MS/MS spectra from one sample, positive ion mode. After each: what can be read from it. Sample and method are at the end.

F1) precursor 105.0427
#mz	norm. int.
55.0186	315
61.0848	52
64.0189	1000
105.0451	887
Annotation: Best ion formula, uncertain: C6H5N2+. (p = 0.84). Retention 12.0 min.
Annotated peaks: 64.0189 C4H2N+ (C2H3N lost); 105.0451 precursor

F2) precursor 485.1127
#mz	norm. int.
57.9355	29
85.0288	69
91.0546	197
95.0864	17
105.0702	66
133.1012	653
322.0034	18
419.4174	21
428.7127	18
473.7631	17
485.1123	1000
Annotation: Best ion formula, uncertain: C23H21F3N2NaO3S+. Another ion of the same compound would help confirm this. (p = 0.90). Retention 8.0 min.
Annotated peaks: 85.0288 C4H5O2+; 91.0546 C7H7+; 105.0702 C8H9+; 133.1012 C10H13+; 485.1123 precursor

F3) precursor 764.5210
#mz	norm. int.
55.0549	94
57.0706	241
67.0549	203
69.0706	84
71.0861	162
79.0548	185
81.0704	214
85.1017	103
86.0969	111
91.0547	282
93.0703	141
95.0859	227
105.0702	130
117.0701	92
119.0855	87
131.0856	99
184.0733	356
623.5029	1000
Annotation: Ion formula C43H75NO8P+; adduct and structure open. Likely class: Glycerophospholipids. (p = 1.00). Retention 8.6 min.
Annotated peaks: 55.0549 C4H7+; 57.0706 C4H9+; 67.0549 C5H7+; 69.0706 C5H9+; 71.0861 C5H11+; 79.0548 C6H7+; 81.0704 C6H9+; 85.1017 C6H13+; 86.0969 C5H12N+; 91.0547 C7H7+; 93.0703 C7H9+; 95.0859 C7H11+; 105.0702 C8H9+; 117.0701 C9H9+; 119.0855 C9H11+; 131.0856 C10H11+; 184.0733 C5H15NO4P+

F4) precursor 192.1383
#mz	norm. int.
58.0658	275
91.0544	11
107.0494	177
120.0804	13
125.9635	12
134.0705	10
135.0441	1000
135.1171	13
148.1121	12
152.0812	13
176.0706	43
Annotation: Small ions: 107.0494 C7H7O+, 58.0658 C3H8N+. Formula: undetermined. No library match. Retention 8.4 min.

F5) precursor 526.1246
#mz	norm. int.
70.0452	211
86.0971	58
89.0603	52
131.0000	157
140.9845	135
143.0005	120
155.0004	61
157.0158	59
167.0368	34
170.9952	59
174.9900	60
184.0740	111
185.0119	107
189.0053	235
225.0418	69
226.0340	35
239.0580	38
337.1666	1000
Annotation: Small ions: 89.0603 C4H9O2+, 86.0971 C5H12N+. Formula: undetermined. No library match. Retention 8.2 min.

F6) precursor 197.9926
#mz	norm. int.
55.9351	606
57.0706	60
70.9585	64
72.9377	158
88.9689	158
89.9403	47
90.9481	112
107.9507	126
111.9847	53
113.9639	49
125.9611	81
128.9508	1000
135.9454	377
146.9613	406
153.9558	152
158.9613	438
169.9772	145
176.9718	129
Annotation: Reads as inorganic or metal-containing ion. (p = 0.80). Retention 6.8 min.

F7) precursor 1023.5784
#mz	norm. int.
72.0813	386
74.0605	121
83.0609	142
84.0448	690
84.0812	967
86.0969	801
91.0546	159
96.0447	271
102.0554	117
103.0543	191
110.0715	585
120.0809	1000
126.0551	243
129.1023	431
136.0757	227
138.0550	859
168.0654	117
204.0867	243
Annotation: Small ions: 126.0551 C6H8NO2+, 120.0809 C8H10N+, 110.0715 C5H8N3+, 103.0543 C8H7+, 102.0554 C4H8NO2+, 96.0447 C5H6NO+, 91.0546 C7H7+, 86.0969 C5H12N+, 84.0812 C5H10N+, 84.0448 C4H6NO+, 83.0609 C4H7N2+, 74.0605 C3H8NO+, 72.0813 C4H10N+. Formula: undetermined. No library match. Retention 5.2 min.

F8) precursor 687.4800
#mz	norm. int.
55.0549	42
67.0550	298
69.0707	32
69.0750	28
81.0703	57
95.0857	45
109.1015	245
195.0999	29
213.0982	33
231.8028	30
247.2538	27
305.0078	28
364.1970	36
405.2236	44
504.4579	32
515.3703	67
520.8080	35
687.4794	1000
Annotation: Best ion formula, uncertain: C39H68NaO8+. Retention 9.9 min.
Annotated peaks: 55.0549 C4H7+; 67.0550 C5H7+; 69.0707 C5H9+; 81.0703 C6H9+; 95.0857 C7H11+; 109.1015 C8H13+; 195.0999 C9H16NaO3+; 213.0982 C7H17O7+; 515.3703 C30H52NaO5+; 687.4794 precursor

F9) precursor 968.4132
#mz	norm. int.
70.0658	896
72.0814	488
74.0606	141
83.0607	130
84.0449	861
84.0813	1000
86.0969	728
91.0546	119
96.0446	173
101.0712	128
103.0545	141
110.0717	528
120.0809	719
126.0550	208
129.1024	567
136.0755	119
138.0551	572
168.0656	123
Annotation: Small ions: 129.1024 C6H13N2O+, 120.0809 C8H10N+, 110.0717 C5H8N3+, 103.0545 C8H7+, 101.0712 C4H9N2O+, 96.0446 C5H6NO+, 91.0546 C7H7+, 86.0969 C5H12N+, 84.0813 C5H10N+, 84.0449 C4H6NO+, 83.0607 C4H7N2+, 74.0606 C3H8NO+, 72.0814 C4H10N+, 70.0658 C4H8N+. Formula: undetermined. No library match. Retention 5.3 min.

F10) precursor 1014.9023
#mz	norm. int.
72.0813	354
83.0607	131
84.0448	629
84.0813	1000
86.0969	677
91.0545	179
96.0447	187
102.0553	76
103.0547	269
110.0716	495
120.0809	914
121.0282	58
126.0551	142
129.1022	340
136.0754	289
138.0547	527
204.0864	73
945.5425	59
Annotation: Small ions: 126.0551 C6H8NO2+, 120.0809 C8H10N+, 110.0716 C5H8N3+, 103.0547 C8H7+, 102.0553 C4H8NO2+, 96.0447 C5H6NO+, 91.0545 C7H7+, 86.0969 C5H12N+, 84.0813 C5H10N+, 84.0448 C4H6NO+, 83.0607 C4H7N2+, 72.0813 C4H10N+. Formula: undetermined. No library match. Retention 5.4 min.

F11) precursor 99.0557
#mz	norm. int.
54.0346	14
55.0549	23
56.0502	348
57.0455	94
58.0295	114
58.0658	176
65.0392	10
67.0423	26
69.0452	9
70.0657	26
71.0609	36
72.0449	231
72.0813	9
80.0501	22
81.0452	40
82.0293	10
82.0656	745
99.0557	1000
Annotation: C4H7N2O+; most likely C4H6N2O as [M+H]+. No structure assigned. Retention 12.0 min.

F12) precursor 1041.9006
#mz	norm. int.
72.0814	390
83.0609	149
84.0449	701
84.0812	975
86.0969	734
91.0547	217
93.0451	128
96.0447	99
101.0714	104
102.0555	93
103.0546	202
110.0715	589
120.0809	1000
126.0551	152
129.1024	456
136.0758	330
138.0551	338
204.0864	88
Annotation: Small ions: 120.0809 C8H10N+, 110.0715 C5H8N3+, 103.0546 C8H7+, 102.0555 C4H8NO2+, 101.0714 C4H9N2O+, 96.0447 C5H6NO+, 93.0451 C5H5N2+, 91.0547 C7H7+, 86.0969 C5H12N+, 84.0812 C5H10N+, 84.0449 C4H6NO+, 83.0609 C4H7N2+, 72.0814 C4H10N+. Formula: undetermined. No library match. Retention 5.6 min.

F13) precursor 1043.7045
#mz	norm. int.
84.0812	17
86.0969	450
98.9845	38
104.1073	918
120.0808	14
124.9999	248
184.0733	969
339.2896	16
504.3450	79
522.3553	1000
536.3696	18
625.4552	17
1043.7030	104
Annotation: Ion formula C52H105N2O14P2+; adduct and structure open. Likely class: Glycerophospholipids. (p = 0.99). Retention 6.8 min.
Annotated peaks: 86.0969 C5H12N+; 104.1073 C5H14NO+; 124.9999 C2H6O4P+; 184.0733 C5H15NO4P+; 504.3450 C26H51NO6P+; 1043.7030 precursor

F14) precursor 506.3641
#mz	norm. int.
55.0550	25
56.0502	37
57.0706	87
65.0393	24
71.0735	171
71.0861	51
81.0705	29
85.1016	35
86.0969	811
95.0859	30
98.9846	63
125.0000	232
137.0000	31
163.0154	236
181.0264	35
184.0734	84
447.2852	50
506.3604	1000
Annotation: Small ions: 86.0969 C5H12N+, 71.0861 C5H11+, 57.0706 C4H9+. Formula: undetermined. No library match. Retention 7.2 min.

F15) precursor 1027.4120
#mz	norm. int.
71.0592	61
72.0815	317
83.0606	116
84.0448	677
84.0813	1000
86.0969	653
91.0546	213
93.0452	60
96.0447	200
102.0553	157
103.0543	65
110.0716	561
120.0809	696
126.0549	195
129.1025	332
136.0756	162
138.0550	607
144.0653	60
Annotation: C45H63N12O12S2+; most likely C45H62N12O12S2 as [M+H]+. No structure assigned. (p = 0.78). Retention 5.9 min.
Annotated peaks: 72.0815 C4H10N+; 83.0606 C4H7N2+; 84.0448 C4H6NO+; 84.0813 C5H10N+; 86.0969 C5H12N+; 91.0546 C7H7+; 93.0452 C5H5N2+; 96.0447 C5H6NO+; 102.0553 C4H8NO2+; 103.0543 C8H7+; 110.0716 C5H8N3+; 120.0809 C8H10N+; 126.0549 C6H8NO2+; 129.1025 C6H13N2O+; 136.0756 C8H10NO+; 138.0550 C7H8NO2+; 144.0653 C6H10NO3+
Possible structures for C45H62N12O12S2 [M+H]+ (probability): NCCCCC(NC(=O)C1CCCN1C(=O)C1CSSCC(=O)NC(Cc2ccc(O)cc2)C(=O)NC(Cc2ccccc2)C(=O)NC(CCC(N)=O)C(=O)NC(CC(N)=O)C(=O)N1)C(=O)NCC(N)=O 0.30; NCCCC(NC(=O)C1CCCN1C(=O)C1CSSCCC(=O)NC(Cc2ccc(O)cc2)C(=O)NC(Cc2ccccc2)C(=O)NC(CCC(N)=O)C(=O)NC(CC(N)=O)C(=O)N1)C(=O)NCC(N)=O 0.30; none of these 0.40

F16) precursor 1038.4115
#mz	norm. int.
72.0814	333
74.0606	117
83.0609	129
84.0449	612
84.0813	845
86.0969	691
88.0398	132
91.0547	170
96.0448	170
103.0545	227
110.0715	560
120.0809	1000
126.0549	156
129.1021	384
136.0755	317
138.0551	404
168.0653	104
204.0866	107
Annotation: Small ions: 138.0551 C7H8NO2+, 120.0809 C8H10N+, 110.0715 C5H8N3+, 103.0545 C8H7+, 96.0448 C5H6NO+, 91.0547 C7H7+, 88.0398 C3H6NO2+, 86.0969 C5H12N+, 84.0813 C5H10N+, 84.0449 C4H6NO+, 83.0609 C4H7N2+, 74.0606 C3H8NO+, 72.0814 C4H10N+. Formula: undetermined. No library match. Retention 5.5 min.

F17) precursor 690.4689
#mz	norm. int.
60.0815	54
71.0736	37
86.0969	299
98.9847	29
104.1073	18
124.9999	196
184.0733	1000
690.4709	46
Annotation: Ranked ion formulas (unconfirmed): C36H69NO9P+ 0.51. The first would be C36H68NO9P as [M+H]+. Assuming C36H69NO9P+: peaks explained: 184.0733 C5H15NO4P+, 124.9999 C2H6O4P+, 86.0969 C5H12N+, 60.0815 C3H10N+. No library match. Retention 8.1 min.

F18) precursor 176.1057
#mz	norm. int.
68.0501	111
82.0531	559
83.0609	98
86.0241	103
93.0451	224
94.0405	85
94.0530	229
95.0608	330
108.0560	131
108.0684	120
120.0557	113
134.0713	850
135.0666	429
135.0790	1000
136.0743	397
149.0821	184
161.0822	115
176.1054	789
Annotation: Small ions: 134.0713 C7H8N3+, 120.0557 C6H6N3+, 108.0560 C5H6N3+, 68.0501 C4H6N+. Formula: undetermined. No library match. Retention 12.0 min.

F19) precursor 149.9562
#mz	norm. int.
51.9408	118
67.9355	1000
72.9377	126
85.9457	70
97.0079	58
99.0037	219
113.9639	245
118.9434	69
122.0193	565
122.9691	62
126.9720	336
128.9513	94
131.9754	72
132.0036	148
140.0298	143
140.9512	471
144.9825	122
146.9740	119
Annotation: Reads as inorganic or metal-containing ion. (p = 0.80). Retention 12.4 min.

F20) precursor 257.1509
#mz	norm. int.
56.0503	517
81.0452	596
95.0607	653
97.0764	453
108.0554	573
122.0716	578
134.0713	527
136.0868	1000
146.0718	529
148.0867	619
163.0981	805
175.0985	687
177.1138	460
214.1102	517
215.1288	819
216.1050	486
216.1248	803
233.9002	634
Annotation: Best ion formula, uncertain: C13H17N6+. (p = 0.56). Retention 11.8 min.
Annotated peaks: 56.0503 C3H6N+; 81.0452 C4H5N2+; 95.0607 C5H7N2+; 97.0764 C5H9N2+; 108.0554 C5H6N3+; 122.0716 C6H8N3+; 134.0713 C7H8N3+; 136.0868 C7H10N3+; 146.0718 C8H8N3+; 148.0867 C8H10N3+; 163.0981 C8H11N4+ (C5H6N2 lost); 175.0985 C9H11N4+ (C4H6N2 lost); 214.1102 C11H12N5+ (C2H5N lost); 215.1288 C12H15N4+ (CH2N2 lost); 216.1248 C11H14N5+ (C2H3N lost)

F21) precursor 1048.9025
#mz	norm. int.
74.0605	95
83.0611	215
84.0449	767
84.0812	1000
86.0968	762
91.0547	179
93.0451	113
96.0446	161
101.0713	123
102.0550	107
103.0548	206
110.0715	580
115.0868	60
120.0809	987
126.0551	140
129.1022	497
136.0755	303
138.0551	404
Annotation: Small ions: 126.0551 C6H8NO2+, 120.0809 C8H10N+, 115.0868 C5H11N2O+, 110.0715 C5H8N3+, 103.0548 C8H7+, 102.0550 C4H8NO2+, 101.0713 C4H9N2O+, 96.0446 C5H6NO+, 93.0451 C5H5N2+, 91.0547 C7H7+, 86.0968 C5H12N+, 84.0812 C5H10N+, 84.0449 C4H6NO+, 83.0611 C4H7N2+, 74.0605 C3H8NO+. Formula: undetermined. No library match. Retention 5.7 min.

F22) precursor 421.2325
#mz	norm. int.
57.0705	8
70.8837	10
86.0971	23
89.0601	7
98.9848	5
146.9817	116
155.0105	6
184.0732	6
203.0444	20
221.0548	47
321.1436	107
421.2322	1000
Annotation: Small ions: 89.0601 C4H9O2+, 86.0971 C5H12N+, 57.0705 C4H9+. Formula: undetermined. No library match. Retention 7.0 min.

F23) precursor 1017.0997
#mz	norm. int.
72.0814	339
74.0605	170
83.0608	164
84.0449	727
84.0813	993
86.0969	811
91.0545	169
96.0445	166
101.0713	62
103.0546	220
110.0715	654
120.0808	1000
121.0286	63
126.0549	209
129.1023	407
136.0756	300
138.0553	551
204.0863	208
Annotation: Small ions: 138.0553 C7H8NO2+, 120.0808 C8H10N+, 110.0715 C5H8N3+, 103.0546 C8H7+, 101.0713 C4H9N2O+, 96.0445 C5H6NO+, 91.0545 C7H7+, 86.0969 C5H12N+, 84.0813 C5H10N+, 84.0449 C4H6NO+, 83.0608 C4H7N2+, 74.0605 C3H8NO+, 72.0814 C4H10N+. Formula: undetermined. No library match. Retention 5.6 min.

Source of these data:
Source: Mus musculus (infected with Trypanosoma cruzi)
Mass spectrometer: Q Exactive
Extract: methanol (100%)
Method: polar C18, positive mode, Q Exactive
Health: acute Chagas disease
Material: blood plasma
Latitude and longitude as deposited: 35.19 N, 97.44 W
Treatment: untreated
Study: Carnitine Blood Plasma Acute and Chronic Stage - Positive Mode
